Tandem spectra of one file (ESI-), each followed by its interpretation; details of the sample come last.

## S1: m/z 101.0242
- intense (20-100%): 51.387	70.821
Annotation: Composition C4H5O3-; not identified further. This scan alone may not settle the call. Much of the strong signal is not assigned to this ion. It comes off at 1.6 min. Energy setting: 35.

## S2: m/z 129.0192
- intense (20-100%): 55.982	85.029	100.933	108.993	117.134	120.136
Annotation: Composition C5H5O4-; not identified further. Another ion of the same compound would help confirm this. Much of the strong signal is not assigned to this ion. It comes off at 1.4 min. Energy setting: 35.

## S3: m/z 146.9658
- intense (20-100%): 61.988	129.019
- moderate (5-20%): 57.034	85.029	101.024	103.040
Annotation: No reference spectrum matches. Formula: undetermined. The spectrum may be mixed. It comes off at 1.5 min. Energy setting: 35.

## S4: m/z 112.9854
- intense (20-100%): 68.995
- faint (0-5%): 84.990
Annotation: Likely Trifluoroacetic acid, O=C(O)C(F)(F)F (C2HF3O2, [M-H]-). Likely class: Carboxylic acids and derivatives. It comes off at 1.4 min. Energy setting: 35.
Ranked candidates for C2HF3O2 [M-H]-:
  Trifluoroacetic acid, O=C(O)C(F)(F)F (0.81)
  something else (0.19)
Fragment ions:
  84.990 CF3O- loss of CO
  68.995 CF3- loss of CO2

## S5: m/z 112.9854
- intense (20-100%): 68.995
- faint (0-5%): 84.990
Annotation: Likely Trifluoroacetic acid, O=C(O)C(F)(F)F (C2HF3O2, [M-H]-). Likely class: Carboxylic acids and derivatives. It comes off at 1.6 min. Energy setting: 35.
Ranked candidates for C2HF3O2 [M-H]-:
  Trifluoroacetic acid, O=C(O)C(F)(F)F (0.81)
  something else (0.19)
Fragment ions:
  84.990 CF3O- loss of CO
  68.995 CF3- loss of CO2

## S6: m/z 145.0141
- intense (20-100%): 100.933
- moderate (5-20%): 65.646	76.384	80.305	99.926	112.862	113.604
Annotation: Composition C5H5O5-; not identified further. This scan alone may not settle the call. Much of the strong signal is not assigned to this ion. The spectrum may be mixed. It comes off at 1.3 min. Energy setting: 35.

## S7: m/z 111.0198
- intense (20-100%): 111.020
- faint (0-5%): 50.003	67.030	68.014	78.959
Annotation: Ion C4H3N2O2-, likely [M-H]- of C4H4N2O2; structure open. It comes off at 1.3 min. Energy setting: 35.
Ranked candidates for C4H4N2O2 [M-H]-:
  Uracil, O=c1cc[nH]c(=O)[nH]1 (0.22)
  something else (0.78)
Fragment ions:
  111.020 C4H3N2O2- precursor
  68.014 C3H2NO- loss of HNCO
  67.030 C3H3N2- loss of CO2
  50.003 C3N- loss of CH3NO2

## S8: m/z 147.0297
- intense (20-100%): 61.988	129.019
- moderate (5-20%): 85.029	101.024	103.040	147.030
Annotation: Composition C5H7O5-; not identified further. Much of the strong signal is not assigned to this ion. It comes off at 1.4 min. Energy setting: 35.

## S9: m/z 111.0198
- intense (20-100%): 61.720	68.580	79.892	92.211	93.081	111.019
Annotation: Composition C4H3N2O2-; not identified further. This scan alone may not settle the call. Much of the strong signal is not assigned to this ion. It comes off at 1.4 min. Energy setting: 35.

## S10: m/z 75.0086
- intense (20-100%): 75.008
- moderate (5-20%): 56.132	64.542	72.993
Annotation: Composition C2H3O3-; not identified further. This scan alone may not settle the call. It comes off at 1.3 min. Energy setting: 35.

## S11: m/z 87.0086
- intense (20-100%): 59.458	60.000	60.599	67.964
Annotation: Ion formula probably C3H3O3-. Another ion of the same compound would help confirm this. Much of the strong signal is not assigned to this ion. It comes off at 1.3 min. Energy setting: 35.

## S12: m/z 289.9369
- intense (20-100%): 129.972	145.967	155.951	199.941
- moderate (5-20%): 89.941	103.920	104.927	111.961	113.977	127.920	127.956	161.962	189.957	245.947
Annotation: Reads as inorganic or metal-containing ion. It comes off at 1.6 min. Energy setting: 35.

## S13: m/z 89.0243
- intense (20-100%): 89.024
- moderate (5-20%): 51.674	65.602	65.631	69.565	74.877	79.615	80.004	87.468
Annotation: Composition C3H5O3-; not identified further. This scan alone may not settle the call. It comes off at 1.6 min. Energy setting: 35.

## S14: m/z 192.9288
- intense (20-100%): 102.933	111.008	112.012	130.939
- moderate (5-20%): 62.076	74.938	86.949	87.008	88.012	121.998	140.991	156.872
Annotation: Reads as inorganic or metal-containing ion. It comes off at 1.6 min. Energy setting: 35.

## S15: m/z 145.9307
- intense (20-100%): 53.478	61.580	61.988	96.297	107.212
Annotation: Reads as inorganic or metal-containing ion. This scan alone may not settle the call. It comes off at 1.6 min. Energy setting: 35.

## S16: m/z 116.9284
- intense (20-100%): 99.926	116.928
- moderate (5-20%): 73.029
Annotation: Reads as inorganic or metal-containing ion. It comes off at 1.5 min. Energy setting: 35.

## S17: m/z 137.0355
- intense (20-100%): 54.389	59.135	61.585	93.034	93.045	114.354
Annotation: Composition C6H5N2O2-; not identified further. This scan alone may not settle the call. The spectrum may be mixed. It comes off at 1.5 min. Energy setting: 35.

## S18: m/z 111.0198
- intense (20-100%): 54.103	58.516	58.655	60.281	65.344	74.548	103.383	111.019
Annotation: Ion formula probably C4H3N2O2-. This scan alone may not settle the call. Much of the strong signal is not assigned to this ion. It comes off at 1.5 min. Energy setting: 35.

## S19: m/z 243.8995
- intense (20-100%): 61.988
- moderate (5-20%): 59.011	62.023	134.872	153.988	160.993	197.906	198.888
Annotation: Reads as inorganic or metal-containing ion. This scan alone may not settle the call. It comes off at 1.6 min. Energy setting: 35.

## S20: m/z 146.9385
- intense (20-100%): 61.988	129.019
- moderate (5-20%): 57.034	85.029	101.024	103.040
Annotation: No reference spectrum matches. Formula: undetermined. The spectrum may be mixed. It comes off at 1.4 min. Energy setting: 35.

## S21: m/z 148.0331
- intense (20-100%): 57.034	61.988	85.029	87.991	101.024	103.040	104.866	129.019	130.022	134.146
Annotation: Ion formula probably C5H7O5-. What was isolated is the M+1 isotope of that ion. It comes off at 1.5 min. Energy setting: 35.

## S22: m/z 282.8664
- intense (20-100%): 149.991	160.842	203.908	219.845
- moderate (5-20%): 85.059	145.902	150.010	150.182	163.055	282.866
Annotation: Reads as inorganic or metal-containing ion. This scan alone may not settle the call. It comes off at 1.5 min. Energy setting: 35.

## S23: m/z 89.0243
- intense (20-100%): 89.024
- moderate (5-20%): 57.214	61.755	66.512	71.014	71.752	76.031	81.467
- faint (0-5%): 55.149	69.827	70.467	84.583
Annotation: Ion formula probably C3H5O3-. This scan alone may not settle the call. It comes off at 1.3 min. Energy setting: 35.

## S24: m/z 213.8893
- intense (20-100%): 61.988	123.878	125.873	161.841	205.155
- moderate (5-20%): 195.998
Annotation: Reads as inorganic or metal-containing ion. It comes off at 1.3 min. Energy setting: 35.

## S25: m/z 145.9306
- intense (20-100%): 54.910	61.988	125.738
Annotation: Reads as inorganic or metal-containing ion. This scan alone may not settle the call. It comes off at 1.5 min. Energy setting: 35.

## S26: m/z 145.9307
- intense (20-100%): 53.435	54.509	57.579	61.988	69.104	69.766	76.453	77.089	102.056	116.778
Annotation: Reads as inorganic or metal-containing ion. This scan alone may not settle the call. It comes off at 1.3 min. Energy setting: 35.

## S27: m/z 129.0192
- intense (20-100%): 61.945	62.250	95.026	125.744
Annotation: Ion formula probably C5H5O4-. Another ion of the same compound would help confirm this. Much of the strong signal is not assigned to this ion. The spectrum may be mixed. It comes off at 1.6 min. Energy setting: 35.

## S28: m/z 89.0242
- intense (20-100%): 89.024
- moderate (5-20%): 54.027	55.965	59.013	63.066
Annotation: Composition C3H5O3-; not identified further. This scan alone may not settle the call. It comes off at 1.5 min. Energy setting: 35.

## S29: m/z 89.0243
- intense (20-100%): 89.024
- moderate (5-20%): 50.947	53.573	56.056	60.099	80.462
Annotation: Ion formula probably C3H5O3-. This scan alone may not settle the call. It comes off at 1.4 min. Energy setting: 35.

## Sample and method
Sample origin: Vibrio cholerae
Mass spectrometer: Thermo Fusion Orbitrap
Sample: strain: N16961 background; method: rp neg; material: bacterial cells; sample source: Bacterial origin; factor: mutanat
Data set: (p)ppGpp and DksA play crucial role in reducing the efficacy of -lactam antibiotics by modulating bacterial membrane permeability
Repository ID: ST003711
